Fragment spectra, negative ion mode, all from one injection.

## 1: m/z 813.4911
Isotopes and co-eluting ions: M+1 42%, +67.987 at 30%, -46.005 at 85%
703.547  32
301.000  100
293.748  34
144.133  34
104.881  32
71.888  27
Tentative composition C43H74O12P-. This ion alone may not settle the call. Some main peaks are unassigned, so the spectrum may be mixed. Elutes at 8.3 min. CE 40.

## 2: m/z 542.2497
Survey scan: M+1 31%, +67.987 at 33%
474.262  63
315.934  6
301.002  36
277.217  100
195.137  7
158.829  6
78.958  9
Tentative composition C24H42NNaO9P-. This ion alone may not settle the call. Elutes at 8.3 min. CE 40.

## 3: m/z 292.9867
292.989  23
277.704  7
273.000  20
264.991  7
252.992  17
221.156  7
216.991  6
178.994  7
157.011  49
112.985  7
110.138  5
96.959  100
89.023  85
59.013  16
Unassigned. The spectrum may be mixed. Elutes at 8.3 min. CE 40.

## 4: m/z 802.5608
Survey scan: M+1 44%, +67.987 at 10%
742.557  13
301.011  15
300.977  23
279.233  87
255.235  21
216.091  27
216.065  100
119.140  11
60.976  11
Lipid PC 34:2 (C42H80NO8P, [M+HCOO]-); chains and positions are not fixed. Elutes at 8.3 min. CE 40.

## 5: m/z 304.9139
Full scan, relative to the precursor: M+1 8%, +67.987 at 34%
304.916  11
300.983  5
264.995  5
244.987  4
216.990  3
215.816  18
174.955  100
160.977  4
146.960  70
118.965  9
Likely inorganic or metal-containing ion. (p = 0.80). Elutes at 8.3 min. CE 40.

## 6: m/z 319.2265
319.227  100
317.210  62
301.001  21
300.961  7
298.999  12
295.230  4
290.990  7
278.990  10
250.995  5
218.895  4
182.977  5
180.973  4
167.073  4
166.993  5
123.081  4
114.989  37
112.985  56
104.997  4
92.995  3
Tentative composition C20H31O3-. The spectrum may be mixed. Elutes at 8.3 min. CE 40.

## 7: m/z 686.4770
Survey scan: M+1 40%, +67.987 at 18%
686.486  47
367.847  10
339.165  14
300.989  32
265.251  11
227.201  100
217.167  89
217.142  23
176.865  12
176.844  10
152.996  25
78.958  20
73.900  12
C37H69NO8P-; most likely C37H70NO8P as [M-H]-. No structure assigned. (p = 0.74). Elutes at 8.3 min. CE 40.
Structure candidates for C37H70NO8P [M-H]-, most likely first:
  CCCCCC=CCC=CCCCCCCCC(=O)NCCOP(=O)(O)OCC(O)COC(=O)CCCCCCCCCCCCC (0.30)
  none of these (0.70)

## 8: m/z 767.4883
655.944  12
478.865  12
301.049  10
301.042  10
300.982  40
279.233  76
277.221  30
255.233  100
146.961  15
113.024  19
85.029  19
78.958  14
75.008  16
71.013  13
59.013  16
Tentative composition C42H72O10P-. The spectrum may be mixed. Elutes at 8.3 min. CE 40.

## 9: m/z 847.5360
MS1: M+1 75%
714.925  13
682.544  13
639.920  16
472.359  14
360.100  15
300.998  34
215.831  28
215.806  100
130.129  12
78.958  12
Tentative composition C44H80O13P-. A better scan would help confirm this. Some main peaks are unassigned, so the spectrum may be mixed. Elutes at 8.3 min. CE 40.

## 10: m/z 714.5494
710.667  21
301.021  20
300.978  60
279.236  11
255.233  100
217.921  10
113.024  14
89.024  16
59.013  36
Tentative composition C40H76NO9-. A better scan would help confirm this. The spectrum may be mixed. Elutes at 8.3 min. CE 40.

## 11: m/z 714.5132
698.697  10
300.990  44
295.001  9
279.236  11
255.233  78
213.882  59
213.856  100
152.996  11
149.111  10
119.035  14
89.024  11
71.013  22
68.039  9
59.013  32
No confident match or formula. The spectrum may be mixed. Elutes at 8.3 min. CE 40.

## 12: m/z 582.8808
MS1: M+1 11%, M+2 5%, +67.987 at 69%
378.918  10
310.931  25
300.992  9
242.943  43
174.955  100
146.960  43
Likely inorganic or metal-containing ion. (p = 0.80). Elutes at 8.3 min. CE 40.

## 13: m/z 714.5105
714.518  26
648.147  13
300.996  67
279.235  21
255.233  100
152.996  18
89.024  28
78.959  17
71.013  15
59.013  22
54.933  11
C39H73NO8P-; most likely C39H74NO8P as [M-H]-. No structure assigned. The spectrum may be mixed. Elutes at 8.3 min. CE 40.

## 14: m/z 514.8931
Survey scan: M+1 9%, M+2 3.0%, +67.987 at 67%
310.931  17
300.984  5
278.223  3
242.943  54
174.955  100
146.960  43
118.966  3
Likely inorganic or metal-containing ion. (p = 0.80). Elutes at 8.3 min. CE 40.

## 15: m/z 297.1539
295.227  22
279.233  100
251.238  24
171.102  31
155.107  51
Unassigned. The spectrum may be mixed. Elutes at 8.3 min. CE 40.

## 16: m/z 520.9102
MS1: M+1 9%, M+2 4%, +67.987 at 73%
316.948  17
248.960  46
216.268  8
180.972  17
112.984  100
Likely inorganic or metal-containing ion. (p = 0.80). Elutes at 8.3 min. CE 40.

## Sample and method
Source: Triticum aestivum
Mass spectrometer: Thermo Q Exactive HF-X Orbitrap
Study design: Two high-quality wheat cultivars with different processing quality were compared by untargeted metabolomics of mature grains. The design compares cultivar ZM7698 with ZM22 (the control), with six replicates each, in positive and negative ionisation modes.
Material: grain
Method: negative polarity, C18
Strain: Zhoumai 22
Extract: 80% methanol
Sample: sample source: wheat grains
Study: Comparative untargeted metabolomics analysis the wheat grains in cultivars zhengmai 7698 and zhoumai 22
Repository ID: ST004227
